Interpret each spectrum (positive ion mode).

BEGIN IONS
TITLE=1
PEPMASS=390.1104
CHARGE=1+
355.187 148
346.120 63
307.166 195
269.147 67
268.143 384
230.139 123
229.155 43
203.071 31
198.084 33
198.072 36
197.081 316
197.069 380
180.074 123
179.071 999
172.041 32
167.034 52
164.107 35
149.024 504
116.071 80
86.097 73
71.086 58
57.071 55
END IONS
[M+Na]+ of C16H21N3O5S; a weak lead is CC1(C)SC(C(NC(=O)C(N)c2ccccc2)C(=O)O)NC1C(=O)O or something close to it. Eluted at 1.8 min.
Chance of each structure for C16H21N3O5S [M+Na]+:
  CC1(C)SC(C(NC(=O)C(N)c2ccccc2)C(=O)O)NC1C(=O)O: 60%
  none of these: 40%
Peaks:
  m/z 346.120 C15H21N3NaO3S+ (loss of CO2)
  m/z 268.143 C14H19N3NaO+
  m/z 197.081 C10H13O4+
  m/z 197.069 C10H10N2NaO+
  m/z 179.071 C10H11O3+
  m/z 167.034 C8H7O4+
  m/z 149.024 C8H5O3+
  m/z 116.071 C5H10NO2+
  m/z 86.097 C5H12N+
  m/z 71.086 C5H11+
  m/z 57.071 C4H9+

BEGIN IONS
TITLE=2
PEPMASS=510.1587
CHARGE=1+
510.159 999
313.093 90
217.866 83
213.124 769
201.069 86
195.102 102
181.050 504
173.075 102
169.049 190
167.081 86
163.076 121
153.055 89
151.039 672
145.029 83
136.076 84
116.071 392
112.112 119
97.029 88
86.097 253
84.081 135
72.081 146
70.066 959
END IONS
Fragments with one fitting formula: 153.055 C8H9O3+, 136.076 C8H10NO+, 116.071 C5H10NO2+, 112.112 C7H14N+, 97.029 C5H5O2+, 86.097 C5H12N+, 84.081 C5H10N+, 72.081 C4H10N+, 70.066 C4H8N+. Often a marker: 86.097 (leucine or isoleucine immonium), 70.066 (proline immonium); isomers are possible. No formula scored well. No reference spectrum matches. Eluted at 2.0 min.

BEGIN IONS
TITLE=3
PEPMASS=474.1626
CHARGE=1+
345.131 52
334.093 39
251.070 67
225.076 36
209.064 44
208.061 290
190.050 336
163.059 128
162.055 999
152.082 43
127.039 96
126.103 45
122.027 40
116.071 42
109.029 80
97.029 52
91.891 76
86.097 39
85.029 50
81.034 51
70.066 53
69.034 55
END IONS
Ion formula probably C20H28NO12+. Eluted at 1.6 min.
Peaks:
  m/z 208.061 C10H10NO4+
  m/z 190.050 C10H8NO3+
  m/z 162.055 C9H8NO2+
  m/z 127.039 C6H7O3+
  m/z 116.071 C5H10NO2+
  m/z 109.029 C6H5O2+
  m/z 97.029 C5H5O2+
  m/z 85.029 C4H5O2+
  m/z 81.034 C5H5O+
  m/z 70.066 C4H8N+
  m/z 69.034 C4H5O+

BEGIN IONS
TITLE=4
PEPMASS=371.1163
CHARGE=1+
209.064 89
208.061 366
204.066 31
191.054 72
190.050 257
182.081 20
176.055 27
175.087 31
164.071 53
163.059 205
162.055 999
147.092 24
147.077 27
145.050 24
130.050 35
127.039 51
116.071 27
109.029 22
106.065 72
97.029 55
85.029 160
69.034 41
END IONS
Likely formula C16H19NO9 ([M+H]+, ion C16H20NO9+). What was isolated is the M+1 isotope of that ion. Eluted at 1.8 min.

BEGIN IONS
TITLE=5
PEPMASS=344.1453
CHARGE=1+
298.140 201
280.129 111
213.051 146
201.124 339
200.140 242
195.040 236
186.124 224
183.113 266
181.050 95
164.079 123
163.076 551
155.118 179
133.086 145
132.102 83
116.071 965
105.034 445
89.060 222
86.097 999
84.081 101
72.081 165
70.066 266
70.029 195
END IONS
Neutral losses: CH2O2 to 298.140, CH2O2 + H2O to 280.129. Tentative formulas, best first: C14H22N3O7+, score 0.75. If right, neutral C14H21N3O7, [M+H]+. Assuming C14H22N3O7+: peaks explained: 298.140 C13H20N3O5+, 280.129 C13H18N3O4+, 213.051 C8H9N2O5+, 201.124 C9H17N2O3+, 200.140 C9H18N3O2+, 195.040 C8H7N2O4+, 186.124 C8H16N3O2+, 183.113 C9H15N2O2+, 181.050 C9H9O4+, 163.076 C10H11O2+, 155.118 C8H15N2O+, 133.086 C6H13O3+, 132.102 C6H14NO2+, 116.071 C5H10NO2+, 105.034 C7H5O+, 89.060 C4H9O2+, 86.097 C5H12N+, 84.081 C5H10N+, 72.081 C4H10N+, 70.066 C4H8N+, 70.029 C3H4NO+. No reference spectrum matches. Eluted at 2.1 min.

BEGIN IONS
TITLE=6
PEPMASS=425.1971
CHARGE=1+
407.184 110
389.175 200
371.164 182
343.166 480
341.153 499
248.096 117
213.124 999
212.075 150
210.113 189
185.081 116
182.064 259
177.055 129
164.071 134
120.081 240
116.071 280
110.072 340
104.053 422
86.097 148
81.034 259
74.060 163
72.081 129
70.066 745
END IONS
Neutral losses: 2 H2O to 389.175. Fragments with one fitting formula: 120.081 C8H10N+, 116.071 C5H10NO2+, 110.072 C5H8N3+, 86.097 C5H12N+, 81.034 C5H5O+, 74.060 C3H8NO+, 72.081 C4H10N+, 70.066 C4H8N+. Often a marker: 120.081 (phenylalanine immonium), 110.072 (histidine immonium), 70.066 (proline immonium); isomers are possible. Tentative formulas, best first: C18H29N6O4S+, score 0.37. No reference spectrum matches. Eluted at 1.9 min.

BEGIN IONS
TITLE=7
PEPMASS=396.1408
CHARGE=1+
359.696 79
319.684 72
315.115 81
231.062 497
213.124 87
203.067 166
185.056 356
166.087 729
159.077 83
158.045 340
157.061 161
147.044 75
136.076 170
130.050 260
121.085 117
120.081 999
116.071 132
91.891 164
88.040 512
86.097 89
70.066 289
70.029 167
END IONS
[M+H]+ of C17H21N3O8; a weak lead is Asp-Asp-Phe, NC(CC(=O)O)C(=O)NC(CC(=O)O)C(=O)NC(Cc1ccccc1)C(=O)O or something close to it. Eluted at 1.7 min.
Chance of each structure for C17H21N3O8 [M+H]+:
  NC(CC(=O)NC(CC(=O)O)C(=O)NC(Cc1ccccc1)C(=O)O)C(=O)O: 20%
  Asp-Asp-Phe, NC(CC(=O)O)C(=O)NC(CC(=O)O)C(=O)NC(Cc1ccccc1)C(=O)O: 16%
  none of these: 64%
Peaks:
  m/z 231.062 C8H11N2O6+
  m/z 213.124 C10H17N2O3+
  m/z 203.067 C7H11N2O5+
  m/z 185.056 C7H9N2O4+
  m/z 166.087 C9H12NO2+
  m/z 159.077 C6H11N2O3+
  m/z 158.045 C6H8NO4+
  m/z 157.061 C6H9N2O3+
  m/z 147.044 C9H7O2+
  m/z 136.076 C8H10NO+
  m/z 130.050 C5H8NO3+
  m/z 120.081 C8H10N+
  m/z 116.071 C5H10NO2+
  m/z 88.040 C3H6NO2+
  m/z 86.097 C5H12N+
  m/z 70.066 C4H8N+
  m/z 70.029 C3H4NO+

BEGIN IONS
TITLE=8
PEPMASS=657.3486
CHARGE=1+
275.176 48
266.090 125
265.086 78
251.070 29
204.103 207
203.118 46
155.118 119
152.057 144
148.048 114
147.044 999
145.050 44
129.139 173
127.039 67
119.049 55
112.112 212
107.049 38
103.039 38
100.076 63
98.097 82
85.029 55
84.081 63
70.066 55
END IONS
Ion formula probably C34H49N4O9+. Eluted at 2.0 min.
Chance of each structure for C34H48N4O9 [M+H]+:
  O=C1CC(c2ccc(O)cc2)NCCCNCCCCN(C(=O)C=Cc2ccc(OC3OC(CO)C(O)C(O)C3O)cc2)CCCN1 (in silico): 11%
  O=C1CC(c2ccc(OC3OC(CO)C(O)C(O)C3O)cc2)NCCCNCCCCN(C(=O)C=Cc2ccc(O)cc2)CCCN1 (in silico): 3%
  none of these: 86%
Peaks:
  m/z 275.176 C16H23N2O2+
  m/z 266.090 C12H14N2O5+•
  m/z 265.086 C17H13O3+
  m/z 204.103 C12H14NO2+
  m/z 203.118 C12H15N2O+
  m/z 155.118 C8H15N2O+
  m/z 147.044 C9H7O2+
  m/z 145.050 C6H9O4+
  m/z 129.139 C7H17N2+
  m/z 127.039 C6H7O3+
  m/z 119.049 C8H7O+
  m/z 112.112 C7H14N+
  m/z 100.076 C5H10NO+
  m/z 98.097 C6H12N+
  m/z 85.029 C4H5O2+
  m/z 84.081 C5H10N+
  m/z 70.066 C4H8N+

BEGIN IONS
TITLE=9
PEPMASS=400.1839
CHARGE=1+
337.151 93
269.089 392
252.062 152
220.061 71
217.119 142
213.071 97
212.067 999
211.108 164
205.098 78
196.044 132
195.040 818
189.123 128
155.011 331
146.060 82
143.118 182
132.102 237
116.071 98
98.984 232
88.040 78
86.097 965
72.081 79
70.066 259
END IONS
Ion formula probably C16H26N5O7+. Eluted at 1.7 min.
Peaks:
  m/z 337.151 C15H21N4O5+ (loss of CH5NO2)
  m/z 269.089 C10H13N4O5+
  m/z 252.062 C10H10N3O5+
  m/z 220.061 C11H10NO4+
  m/z 217.119 C9H17N2O4+
  m/z 212.067 C8H10N3O4+
  m/z 211.108 C10H15N2O3+
  m/z 205.098 C11H13N2O2+
  m/z 195.040 C8H7N2O4+
  m/z 189.123 C8H17N2O3+
  m/z 146.060 C9H8NO+
  m/z 143.118 C7H15N2O+
  m/z 132.102 C6H14NO2+
  m/z 116.071 C5H10NO2+
  m/z 88.040 C3H6NO2+
  m/z 86.097 C5H12N+
  m/z 72.081 C4H10N+
  m/z 70.066 C4H8N+

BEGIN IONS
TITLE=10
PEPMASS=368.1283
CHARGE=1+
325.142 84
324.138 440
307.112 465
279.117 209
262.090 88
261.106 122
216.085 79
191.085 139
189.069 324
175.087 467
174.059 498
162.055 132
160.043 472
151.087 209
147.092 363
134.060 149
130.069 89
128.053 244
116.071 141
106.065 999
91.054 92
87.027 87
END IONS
[M+H]+ of C16H21N3O5S; a weak lead is CC1(C)SC(C(NC(=O)C(N)c2ccccc2)C(=O)O)NC1C(=O)O or something close to it. Likely class: Carboxylic acids and derivatives. Eluted at 1.8 min.
Chance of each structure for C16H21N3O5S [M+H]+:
  CC1(C)SC(C(NC(=O)C(N)c2ccccc2)C(=O)O)NC1C(=O)O: 60%
  none of these: 40%
Peaks:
  m/z 324.138 C15H22N3O3S+ (loss of CO2)
  m/z 307.112 C15H19N2O3S+ (loss of CH3NO2)
  m/z 279.117 C14H19N2O2S+ (loss of C2H3NO3)
  m/z 262.090 C14H16NO2S+
  m/z 261.106 C14H17N2OS+
  m/z 216.085 C13H14NS+
  m/z 175.087 C10H11N2O+
  m/z 174.059 C7H12NO2S+
  m/z 162.055 C9H8NO2+
  m/z 160.043 C6H10NO2S+
  m/z 151.087 C8H11N2O+
  m/z 147.092 C9H11N2+
  m/z 134.060 C8H8NO+
  m/z 130.069 C6H12NS+
  m/z 128.053 C6H10NS+
  m/z 116.071 C5H10NO2+
  m/z 106.065 C7H8N+
  m/z 91.054 C7H7+
  m/z 87.027 C4H7S+

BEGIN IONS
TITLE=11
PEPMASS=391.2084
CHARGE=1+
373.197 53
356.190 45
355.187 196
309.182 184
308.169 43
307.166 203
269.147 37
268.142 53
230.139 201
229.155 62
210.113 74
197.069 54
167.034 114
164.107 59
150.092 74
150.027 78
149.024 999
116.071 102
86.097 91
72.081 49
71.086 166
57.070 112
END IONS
Ion formula probably C17H31N2O8+. This ion alone may not settle the call. Eluted at 1.7 min.
Peaks:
  m/z 373.197 C17H29N2O7+ (loss of H2O)
  m/z 355.187 C17H27N2O6+ (loss of 2 H2O)
  m/z 309.182 C16H25N2O4+ (loss of CH6O4)
  m/z 307.166 C16H23N2O4+ (loss of CH8O4)
  m/z 230.139 C11H20NO4+
  m/z 229.155 C11H21N2O3+
  m/z 210.113 C11H16NO3+
  m/z 167.034 C8H7O4+
  m/z 164.107 C10H14NO+
  m/z 150.092 C9H12NO+
  m/z 149.024 C8H5O3+
  m/z 116.071 C5H10NO2+
  m/z 86.097 C5H12N+
  m/z 72.081 C4H10N+
  m/z 71.086 C5H11+
  m/z 57.070 C4H9+

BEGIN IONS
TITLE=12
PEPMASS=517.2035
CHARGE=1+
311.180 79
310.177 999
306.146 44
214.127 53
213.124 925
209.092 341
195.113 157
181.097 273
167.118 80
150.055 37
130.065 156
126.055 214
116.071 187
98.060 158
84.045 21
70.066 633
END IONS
Fragments with one fitting formula: 167.118 C9H15N2O+, 130.065 C9H8N+, 126.055 C6H8NO2+, 116.071 C5H10NO2+, 98.060 C5H8NO+, 70.066 C4H8N+. Often a marker: 130.065 (indole methylene), 70.066 (proline immonium); isomers are possible. No formula scored well. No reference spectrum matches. Eluted at 2.1 min.

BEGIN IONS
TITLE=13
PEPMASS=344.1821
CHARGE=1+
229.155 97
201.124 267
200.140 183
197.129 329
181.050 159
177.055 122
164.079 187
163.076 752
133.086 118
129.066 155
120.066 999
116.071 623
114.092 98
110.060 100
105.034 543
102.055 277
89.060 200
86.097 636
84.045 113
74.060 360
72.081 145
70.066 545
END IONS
Likely formula C15H25N3O6 ([M+H]+, ion C15H26N3O6+). Likely class: Carboxylic acids and derivatives. This scan alone may not settle the call. Eluted at 1.9 min.
Chance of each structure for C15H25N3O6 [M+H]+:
  Glu-Val-Pro, CC(C)C(NC(=O)C(N)CCC(=O)O)C(=O)N1CCCC1C(=O)O: 11%
  none of these: 89%
Peaks:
  m/z 229.155 C11H21N2O3+
  m/z 201.124 C9H17N2O3+
  m/z 200.140 C9H18N3O2+
  m/z 197.129 C10H17N2O2+
  m/z 181.050 C9H9O4+
  m/z 177.055 C10H9O3+
  m/z 163.076 C10H11O2+
  m/z 133.086 C6H13O3+
  m/z 129.066 C5H9N2O2+
  m/z 120.066 C4H10NO3+
  m/z 116.071 C5H10NO2+
  m/z 114.092 C6H12NO+
  m/z 110.060 C6H8NO+
  m/z 105.034 C7H5O+
  m/z 102.055 C4H8NO2+
  m/z 89.060 C4H9O2+
  m/z 86.097 C5H12N+
  m/z 84.045 C4H6NO+
  m/z 74.060 C3H8NO+
  m/z 72.081 C4H10N+
  m/z 70.066 C4H8N+

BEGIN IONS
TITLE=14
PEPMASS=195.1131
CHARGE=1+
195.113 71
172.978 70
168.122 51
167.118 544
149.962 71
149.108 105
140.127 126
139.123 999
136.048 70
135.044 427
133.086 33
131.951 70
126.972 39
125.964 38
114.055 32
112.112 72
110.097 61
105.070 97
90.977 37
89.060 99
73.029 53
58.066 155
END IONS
[M+H]+ of C10H14N2O2; a weak lead is O=C1C2CCCN2C(=O)C2CCCN12 or something close to it. Eluted at 1.7 min.
Chance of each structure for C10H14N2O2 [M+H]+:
  O=C1C2CCCN2C(=O)C2CCCN12: 54%
  none of these: 46%
Peaks:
  m/z 195.113 C10H15N2O2+ (precursor)
  m/z 167.118 C9H15N2O+ (loss of CO)
  m/z 149.108 C9H13N2+ (loss of CH2O2)
  m/z 139.123 C8H15N2+ (loss of C2O2)
  m/z 135.044 C8H7O2+ (loss of C2H8N2)
  m/z 112.112 C7H14N+ (loss of C3HNO2)
  m/z 110.097 C7H12N+ (loss of C3H3NO2)
  m/z 105.070 C8H9+ (loss of C2H6N2O2)
  m/z 73.029 C3H5O2+
  m/z 58.066 C3H8N+

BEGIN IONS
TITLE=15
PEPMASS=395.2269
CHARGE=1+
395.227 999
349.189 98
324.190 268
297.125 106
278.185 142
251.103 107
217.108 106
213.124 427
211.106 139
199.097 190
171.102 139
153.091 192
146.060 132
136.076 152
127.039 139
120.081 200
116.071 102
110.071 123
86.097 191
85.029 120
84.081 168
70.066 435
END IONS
Fragments with one fitting formula: 171.102 C9H15O3+, 153.091 C9H13O2+, 136.076 C8H10NO+, 127.039 C6H7O3+, 120.081 C8H10N+, 116.071 C5H10NO2+, 110.071 C5H8N3+, 86.097 C5H12N+, 85.029 C4H5O2+, 84.081 C5H10N+, 70.066 C4H8N+. Often a marker: 136.076 (tyrosine immonium), 120.081 (phenylalanine immonium), 110.071 (histidine immonium); isomers are possible. No formula scored well. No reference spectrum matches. Eluted at 2.0 min.

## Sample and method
Species: Mus musculus
Instrument: Q Exactive
Run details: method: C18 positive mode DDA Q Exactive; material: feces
Project: Maternal Infant Mouse Antibiotics
